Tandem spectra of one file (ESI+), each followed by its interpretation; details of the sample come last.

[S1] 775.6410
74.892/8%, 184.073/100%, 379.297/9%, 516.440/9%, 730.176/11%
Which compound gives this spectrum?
Likely the lipid PC O-36:1 (C44H88NO7P, [M+H]+). The selected precursor is its M+1 isotope peak. Confidence 0.89.

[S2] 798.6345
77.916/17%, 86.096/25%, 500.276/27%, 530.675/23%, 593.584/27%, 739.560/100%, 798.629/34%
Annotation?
A weak lead: PC O-36:0, C44H90NO7P, [M+Na]+. Confidence 0.59.
Peaks: 86.096 C5H12N+ | 593.584 C39H77O3+ | 739.560 C41H81NaO7P+ (C3H9N lost) | 798.629 precursor

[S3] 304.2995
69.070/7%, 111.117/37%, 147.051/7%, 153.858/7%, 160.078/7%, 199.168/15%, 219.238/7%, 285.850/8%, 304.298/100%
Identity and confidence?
Best ion formula, uncertain: C21H38N+.

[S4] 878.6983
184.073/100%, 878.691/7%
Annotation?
Ion C52H97NO7P+, likely [M+H]+ of C52H96NO7P; structure open. Likely class: Glycerophospholipids. Confidence 0.81.
Peaks: 184.073 C5H15NO4P+ | 878.691 precursor

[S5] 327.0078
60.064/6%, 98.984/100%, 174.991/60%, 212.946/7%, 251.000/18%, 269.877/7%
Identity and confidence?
Best ion formula, uncertain: C9H19Cl3O4P+. Confidence 0.80.
Ranked candidates for C9H18Cl3O4P [M+H]+: Tris(2-chloropropyl) phosphate, CC(Cl)COP(=O)(OCC(C)Cl)OCC(C)Cl 0.39 | Tris(1-chloro-2-propyl)phosphate, CC(CCl)OP(=O)(OC(C)CCl)OC(C)CCl 0.17 | bis(1-chloropropan-2-yl) 2-chloropropyl phosphate, CC(Cl)COP(=O)(OC(C)CCl)OC(C)CCl 0.06 | 1-chloropropan-2-yl bis(2-chloropropyl) phosphate, CC(Cl)COP(=O)(OCC(C)Cl)OC(C)CCl 0.04 | Tris(3-chloropropyl) phosphate, O=P(OCCCCl)(OCCCCl)OCCCCl 0.04 | other 0.30

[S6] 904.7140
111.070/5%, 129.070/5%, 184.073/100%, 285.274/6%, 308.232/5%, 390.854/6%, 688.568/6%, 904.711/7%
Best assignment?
Likely the lipid PC O-46:6 (C54H98NO7P, [M+H]+). Confidence 0.80.
Peaks: 129.070 C10H9+ | 184.073 C5H15NO4P+ | 904.711 precursor

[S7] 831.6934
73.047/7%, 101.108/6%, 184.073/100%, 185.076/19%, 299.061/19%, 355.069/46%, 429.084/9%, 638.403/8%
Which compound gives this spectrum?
Likely siloxane background ion. Confidence 0.95.

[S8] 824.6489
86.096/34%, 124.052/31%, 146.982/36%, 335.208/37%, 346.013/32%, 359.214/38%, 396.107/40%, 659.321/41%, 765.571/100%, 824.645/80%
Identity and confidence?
Best ion formula, uncertain: C46H92NNaO7P+.

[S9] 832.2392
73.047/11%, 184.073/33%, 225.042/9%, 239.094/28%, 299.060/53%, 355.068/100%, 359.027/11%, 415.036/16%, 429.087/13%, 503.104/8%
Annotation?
Likely siloxane background ion. Confidence 0.95.

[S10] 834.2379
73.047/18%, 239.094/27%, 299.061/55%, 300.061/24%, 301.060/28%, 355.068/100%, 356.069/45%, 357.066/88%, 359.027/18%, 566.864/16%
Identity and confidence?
Likely siloxane background ion. Confidence 0.95.

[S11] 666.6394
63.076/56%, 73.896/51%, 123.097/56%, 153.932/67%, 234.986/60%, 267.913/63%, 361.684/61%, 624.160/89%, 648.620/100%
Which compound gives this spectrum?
Best ion formula, uncertain: C42H84NO4+. Much of the strong signal is not assigned to this ion.

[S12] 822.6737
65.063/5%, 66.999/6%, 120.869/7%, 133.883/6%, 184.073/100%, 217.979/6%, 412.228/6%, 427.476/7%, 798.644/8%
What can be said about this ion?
A weak lead: PE O-44:3, C49H94NO7P, [M+H-H2O]+. Confidence 0.59.
Peaks: 184.073 C5H15NO4P+

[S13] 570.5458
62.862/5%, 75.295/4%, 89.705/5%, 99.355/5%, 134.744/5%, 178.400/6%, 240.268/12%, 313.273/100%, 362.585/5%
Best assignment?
Ion formula C35H72NO4+; adduct and structure open. Likely class: Glycerolipids. Confidence 0.98.
Peaks: 240.268 C16H34N+ | 313.273 C19H37O3+

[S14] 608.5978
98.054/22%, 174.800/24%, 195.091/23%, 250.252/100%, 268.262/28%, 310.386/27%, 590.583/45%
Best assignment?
Ion formula C39H78NO3+; adduct and structure open.

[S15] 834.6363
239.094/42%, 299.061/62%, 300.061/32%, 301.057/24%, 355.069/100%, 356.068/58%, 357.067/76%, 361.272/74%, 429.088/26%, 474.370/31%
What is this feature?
Best ion formula, uncertain: C49H89NO7P+.

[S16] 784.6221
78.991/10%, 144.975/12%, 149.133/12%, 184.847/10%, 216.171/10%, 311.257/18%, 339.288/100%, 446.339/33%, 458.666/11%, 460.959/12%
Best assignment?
Best ion formula, uncertain: C45H87NO7P+. Likely class: Glycerophospholipids. Confidence 0.84.
Peaks: 149.133 C11H17+ | 311.257 C19H35O3+ | 339.288 C21H39O3+ | 446.339 C24H49NO4P+

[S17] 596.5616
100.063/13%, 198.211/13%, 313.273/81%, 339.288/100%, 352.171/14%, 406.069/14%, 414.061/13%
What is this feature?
Best ion formula, uncertain: C37H74NO4+.
Peaks: 313.273 C19H37O3+ | 339.288 C21H39O3+

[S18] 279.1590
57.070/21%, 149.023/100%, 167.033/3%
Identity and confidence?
Tentatively Dibutyl phthalate, CCCCOC(=O)c1ccccc1C(=O)OCCCC or a related isomer (C16H22O4, [M+H]+). Likely class: Benzene and substituted derivatives. Confidence 0.55.
Ranked candidates for C16H22O4 [M+H]+: Dibutyl phthalate, CCCCOC(=O)c1ccccc1C(=O)OCCCC 0.55 | Diisobutyl phthalate, CC(C)COC(=O)c1ccccc1C(=O)OCC(C)C 0.11 | other 0.34
Peaks: 57.070 C4H9+ | 149.023 C8H5O3+

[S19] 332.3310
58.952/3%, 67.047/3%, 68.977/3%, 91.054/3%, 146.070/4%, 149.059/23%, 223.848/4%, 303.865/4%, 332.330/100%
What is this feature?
Ion formula C23H42N+; adduct and structure open. A better scan would help confirm this.

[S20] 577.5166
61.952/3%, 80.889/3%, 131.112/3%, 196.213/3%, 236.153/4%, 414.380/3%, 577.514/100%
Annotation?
Ion formula C35H70NaO4+; adduct and structure open. Another ion of the same compound would help confirm this.

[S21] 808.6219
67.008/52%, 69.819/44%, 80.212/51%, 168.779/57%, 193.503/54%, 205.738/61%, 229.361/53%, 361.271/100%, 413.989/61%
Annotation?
Best ion formula, uncertain: C47H87NO7P+. Much of the strong signal is not assigned to this ion.

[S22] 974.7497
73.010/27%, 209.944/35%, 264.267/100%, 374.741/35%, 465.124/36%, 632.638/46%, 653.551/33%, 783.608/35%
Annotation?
Ion C54H104NO13+, likely [M+H]+ of C54H103NO13; structure open.

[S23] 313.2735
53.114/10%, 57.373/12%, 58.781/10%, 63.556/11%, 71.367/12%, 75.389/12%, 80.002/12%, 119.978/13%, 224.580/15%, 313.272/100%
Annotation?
Ion formula C19H37O3+; adduct and structure open. May be an in-source fragment.

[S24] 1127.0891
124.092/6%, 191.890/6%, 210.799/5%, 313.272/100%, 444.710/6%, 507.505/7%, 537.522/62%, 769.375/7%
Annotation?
Best ion formula, uncertain: C70H144NO8+.
Peaks: 313.272 C19H37O3+

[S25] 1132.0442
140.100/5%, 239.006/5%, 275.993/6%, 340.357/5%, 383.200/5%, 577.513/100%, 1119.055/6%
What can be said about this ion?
Ion formula C70H140NaO8+; adduct and structure open. Another ion of the same compound would help confirm this. Much of the strong signal is not assigned to this ion.

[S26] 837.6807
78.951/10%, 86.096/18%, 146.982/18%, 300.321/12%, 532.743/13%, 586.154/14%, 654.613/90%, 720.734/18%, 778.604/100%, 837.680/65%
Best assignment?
Likely the lipid SM 42:1;O2 (C47H95N2O6P, [M+Na]+). Confidence 0.81.
Peaks: 86.096 C5H12N+ | 146.982 C2H5NaO4P+ | 654.613 C42H81NNaO2+ | 778.604 C44H86NNaO6P+ (C3H9N lost) | 837.680 precursor

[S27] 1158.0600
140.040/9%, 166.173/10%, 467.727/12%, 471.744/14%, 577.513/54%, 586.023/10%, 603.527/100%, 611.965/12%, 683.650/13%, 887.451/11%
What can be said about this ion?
Best ion formula, uncertain: C74H141O8+. Another ion of the same compound would help confirm this. Much of the strong signal is not assigned to this ion.

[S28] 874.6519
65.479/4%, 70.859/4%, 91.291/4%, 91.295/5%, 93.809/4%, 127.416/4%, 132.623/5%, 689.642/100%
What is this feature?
Best ion formula, uncertain: C48H93NO10P+. A better scan would help confirm this. Confidence 0.79.
Peaks: 689.642 C45H85O4+

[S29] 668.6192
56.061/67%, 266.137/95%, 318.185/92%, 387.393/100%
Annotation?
Best ion formula, uncertain: C41H82NO5+.

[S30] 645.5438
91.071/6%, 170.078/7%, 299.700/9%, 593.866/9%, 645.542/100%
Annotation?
Ion formula C39H74NaO5+; adduct and structure open. Another ion of the same compound would help confirm this.

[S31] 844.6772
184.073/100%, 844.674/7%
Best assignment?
Ion C48H95NO8P+, likely [M+H]+ of C48H94NO8P; structure open. Likely class: Glycerophospholipids. Confidence 0.89.
Peaks: 184.073 C5H15NO4P+ | 844.674 precursor

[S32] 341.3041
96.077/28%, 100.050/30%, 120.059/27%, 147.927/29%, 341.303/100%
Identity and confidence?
Best ion formula, uncertain: C21H41O3+. May be an in-source fragment.

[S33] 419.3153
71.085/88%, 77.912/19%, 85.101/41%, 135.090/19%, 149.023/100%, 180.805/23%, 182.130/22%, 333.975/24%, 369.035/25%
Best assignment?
Likely Diisononyl phthalate, CC(C)CCCCCCOC(=O)c1ccccc1C(=O)OCCCCCCC(C)C or a close isomer (C26H42O4, [M+H]+). Likely class: Benzene and substituted derivatives. Confidence 0.79.
Ranked candidates for C26H42O4 [M+H]+: Diisononyl phthalate, CC(C)CCCCCCOC(=O)c1ccccc1C(=O)OCCCCCCC(C)C 0.39 | Bis(3,5,5-trimethylhexyl) phthalate, CC(CCOC(=O)c1ccccc1C(=O)OCCC(C)CC(C)(C)C)CC(C)(C)C 0.09 | bis(2,4-dimethylheptyl) benzene-1,2-dicarboxylate, CCCC(C)CC(C)COC(=O)c1ccccc1C(=O)OCC(C)CC(C)CCC 0.05 | Dinonyl phthalate, CCCCCCCCCOC(=O)c1ccccc1C(=O)OCCCCCCCCC 0.04 | other 0.43
Peaks: 71.085 C5H11+ | 85.101 C6H13+ | 149.023 C8H5O3+

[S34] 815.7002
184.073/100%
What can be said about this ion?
Ion C47H96N2O6P+, likely [M+H]+ of C47H95N2O6P; structure open. Confidence 0.90.
Peaks: 184.073 C5H15NO4P+

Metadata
Source: Homo sapiens
Mass spectrometer: Thermo Q Exactive Orbitrap
Genotype: THEM6 overexpression
Extract: butanol-methanol 1:1
Strain: CWR22res
Material: prostate cancer cells
Run details: chromatography: Reversed phase; Acquity CSH C18 (100 x 2.1mm, 1.7um); condition: CWR22res_T6_OE
Title: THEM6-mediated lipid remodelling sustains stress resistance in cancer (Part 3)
